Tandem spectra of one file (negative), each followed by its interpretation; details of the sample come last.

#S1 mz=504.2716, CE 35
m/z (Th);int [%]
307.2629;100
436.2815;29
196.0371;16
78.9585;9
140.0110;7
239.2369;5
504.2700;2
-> Probably LPE O-16:1, C21H44NO6P, as [M-H+HCOONa]-. This ion alone may not settle the call. Confidence 0.87. The spectrum may be mixed. Eluted at 11.5 min.
Peaks: 78.9585 O3P- | 239.2369 C16H31O- | 307.2629 C20H35O2- loss of C2H9NNaO6P | 436.2815 C21H43NO6P- loss of CHNaO2 | 504.2700 precursor

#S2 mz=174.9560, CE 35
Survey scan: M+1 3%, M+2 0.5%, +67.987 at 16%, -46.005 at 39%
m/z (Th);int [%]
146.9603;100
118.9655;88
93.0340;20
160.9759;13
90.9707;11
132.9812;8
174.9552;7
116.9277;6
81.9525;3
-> Reads as calcium adduct ion (CaC3H3O6-). Confidence 0.89. Eluted at 11.5 min.

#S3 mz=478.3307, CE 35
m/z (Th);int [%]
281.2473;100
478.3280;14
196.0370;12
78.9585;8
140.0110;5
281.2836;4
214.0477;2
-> Probably LPE O-19:1, C24H50NO6P, as [M-H]-. Confidence 0.84. The spectrum may be mixed. Eluted at 11.5 min.
Peaks: 78.9585 O3P- | 140.0110 C2H7NO4P- | 196.0370 C5H11NO5P- | 281.2473 C18H33O2- loss of C6H16NO4P | 478.3280 precursor

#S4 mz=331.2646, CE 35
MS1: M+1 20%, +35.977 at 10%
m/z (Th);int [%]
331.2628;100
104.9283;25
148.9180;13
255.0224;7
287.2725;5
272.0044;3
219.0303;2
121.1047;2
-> Ion formula C22H35O2-; adduct and structure open. Eluted at 11.5 min.

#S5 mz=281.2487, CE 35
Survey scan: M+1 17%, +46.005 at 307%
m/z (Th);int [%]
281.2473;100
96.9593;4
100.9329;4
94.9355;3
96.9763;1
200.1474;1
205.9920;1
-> Ion formula probably C18H33O2-. Possibly formed in the source. Eluted at 11.5 min.

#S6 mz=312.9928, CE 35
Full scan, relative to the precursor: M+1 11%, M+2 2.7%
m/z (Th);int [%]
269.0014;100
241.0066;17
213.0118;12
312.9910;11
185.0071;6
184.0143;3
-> Likely formula C14H6N2O5S ([M-H]-, ion C14H5N2O5S-). Confidence 0.71. Eluted at 11.6 min.

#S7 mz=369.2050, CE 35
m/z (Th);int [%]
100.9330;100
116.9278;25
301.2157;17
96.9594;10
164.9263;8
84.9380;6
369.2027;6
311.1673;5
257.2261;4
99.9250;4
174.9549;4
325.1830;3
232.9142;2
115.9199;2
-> Ion formula C21H30NaO4-; adduct and structure open. This ion alone may not settle the call. Some main peaks are unassigned, so the spectrum may be mixed. The spectrum may be mixed. Eluted at 11.6 min.

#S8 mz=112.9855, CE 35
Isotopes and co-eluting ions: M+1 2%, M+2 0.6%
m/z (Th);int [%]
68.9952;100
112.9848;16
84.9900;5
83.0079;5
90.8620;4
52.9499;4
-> Likely formula C2HF3O2 ([M-H]-, ion C2F3O2-). This scan alone may not settle the call. Confidence 0.91. Eluted at 11.6 min.
Peaks: 68.9952 CF3- loss of CO2 | 84.9900 CF3O- loss of CO | 112.9848 precursor
Ranked candidates for C2HF3O2 [M-H]-: Trifluoroacetic acid, O=C(O)C(F)(F)F 0.44 | 2,2-difluoro-2-hydroxyacetyl fluoride, O=C(F)C(O)(F)F 0.11 | fluoro 2,2-difluoroacetate, O=C(OF)C(F)F 0.03 | something else 0.42

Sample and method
Sample origin: Homo sapiens
Mass spectrometer: Thermo Fusion Tribrid Orbitrap
Treatment: none (non-IBD control)
Clinical group: non-IBD control
Material: colon biopsy
Run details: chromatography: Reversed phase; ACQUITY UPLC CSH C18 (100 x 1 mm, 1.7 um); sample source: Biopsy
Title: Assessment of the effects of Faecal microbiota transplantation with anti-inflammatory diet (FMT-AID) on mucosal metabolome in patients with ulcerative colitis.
